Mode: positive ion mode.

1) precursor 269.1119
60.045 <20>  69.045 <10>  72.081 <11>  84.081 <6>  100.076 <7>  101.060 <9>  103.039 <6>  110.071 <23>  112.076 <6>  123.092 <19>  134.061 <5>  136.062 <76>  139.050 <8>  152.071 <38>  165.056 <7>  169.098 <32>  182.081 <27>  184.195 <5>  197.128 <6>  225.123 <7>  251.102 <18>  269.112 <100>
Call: Mass differences fit H2O to 251.102. By mass alone: 169.098 C8H13N2O2+, 152.071 C8H10NO2+, 139.050 C6H7N2O2+, 136.062 C5H6N5+, 123.092 C7H11N2+, 112.076 C6H10NO+, 110.071 C5H8N3+, 103.039 C4H7O3+, 101.060 C5H9O2+, 100.076 C5H10NO+, 84.081 C5H10N+, 72.081 C4H10N+, 69.045 C3H5N2+. Commonly read as 136.062 (protonated adenine), 110.071 (histidine immonium), though other structures fit. RT 25 s.

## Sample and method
Organism or sample type: Rattus norvegicus
MS platform: Q Exactive
Preparation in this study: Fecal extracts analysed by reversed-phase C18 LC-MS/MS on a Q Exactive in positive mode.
Sample metadata: setting: chronic disruption of rhythms; treatment: prebiotic diet; material: feces
Dataset: ONR Primary - Rat - fecal
MassIVE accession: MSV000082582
